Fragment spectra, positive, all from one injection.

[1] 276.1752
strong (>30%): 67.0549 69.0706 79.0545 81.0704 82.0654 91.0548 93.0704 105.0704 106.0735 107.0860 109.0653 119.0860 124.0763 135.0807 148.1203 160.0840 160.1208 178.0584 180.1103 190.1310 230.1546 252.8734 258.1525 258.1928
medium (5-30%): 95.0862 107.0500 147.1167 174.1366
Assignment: Best ion formula, uncertain: C20H22N+. A better scan would help confirm this. Eluted at 5.0 min.

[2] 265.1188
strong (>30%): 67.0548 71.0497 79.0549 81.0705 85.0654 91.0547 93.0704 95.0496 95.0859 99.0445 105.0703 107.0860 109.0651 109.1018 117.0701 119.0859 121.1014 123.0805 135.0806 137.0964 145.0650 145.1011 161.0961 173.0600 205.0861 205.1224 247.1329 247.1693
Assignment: [M+H]+ of C13H16N2O4, probably Phenylacetylglutamine, NC(=O)CCC(NC(=O)Cc1ccccc1)C(=O)O. Likely class: Carboxylic acids and derivatives. A better scan would help confirm this. Eluted at 5.0 min.
Annotated peaks: 205.0861 C12H13O3+ (CH4N2O lost); 173.0600 C11H9O2+ (C2H8N2O2 lost); 161.0961 C11H13O+; 145.1011 C11H13+; 145.0650 C10H9O+; 137.0964 C9H13O+; 135.0806 C9H11O+; 123.0805 C8H11O+; 121.1014 C9H13+; 119.0859 C9H11+; 117.0701 C9H9+; 109.1018 C8H13+; 109.0651 C7H9O+; 107.0860 C8H11+; 105.0703 C8H9+; 99.0445 C5H7O2+; 95.0859 C7H11+; 95.0496 C6H7O+; 93.0704 C7H9+ (piece *Cc1ccccc1); 91.0547 C7H7+ benzyl/tropylium; 85.0654 C5H9O+; 81.0705 C6H9+; 79.0549 C6H7+ (piece *c1ccccc1); 71.0497 C4H7O+; 67.0548 C5H7+
Possible structures for C13H16N2O4 [M+H]+ (probability): Phenylacetylglutamine, NC(=O)CCC(NC(=O)Cc1ccccc1)C(=O)O 0.74; something else 0.26

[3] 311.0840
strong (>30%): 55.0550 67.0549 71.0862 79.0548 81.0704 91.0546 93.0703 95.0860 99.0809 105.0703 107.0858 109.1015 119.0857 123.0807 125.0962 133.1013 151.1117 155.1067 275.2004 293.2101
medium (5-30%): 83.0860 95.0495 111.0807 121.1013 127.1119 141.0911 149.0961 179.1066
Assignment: Best ion formula, uncertain: C12H15N4O4S+. A better scan would help confirm this. Eluted at 5.0 min.
Annotated peaks: 155.1067 C9H15O2+; 151.1117 C10H15O+; 149.0961 C10H13O+; 141.0911 C8H13O2+; 133.1013 C10H13+; 125.0962 C8H13O+; 123.0807 C8H11O+; 121.1013 C9H13+; 119.0857 C9H11+; 111.0807 C7H11O+; 109.1015 C8H13+; 107.0858 C8H11+; 105.0703 C8H9+; 99.0809 C6H11O+; 95.0860 C7H11+; 95.0495 C6H7O+; 93.0703 C7H9+; 91.0546 C7H7+; 83.0860 C6H11+; 81.0704 C6H9+; 79.0548 C6H7+; 71.0862 C5H11+; 67.0549 C5H7+; 55.0550 C4H7+
Possible structures for C12H14N4O4S [M+H]+ (probability): Sulfadimethoxine, COc1cc(NS(=O)(=O)c2ccc(N)cc2)nc(OC)n1 0.24; Sulfadoxine, COc1ncnc(NS(=O)(=O)c2ccc(N)cc2)c1OC 0.05; something else 0.71

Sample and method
Source given for the study: chemicals
MS platform: Q Exactive Plus
Time: 45 min
Setting: Bench surface
Material: phenylacetyl L-glutamine
Dose: 0.1 uM
Study: Swabbing Project Massive Documents data
Accession: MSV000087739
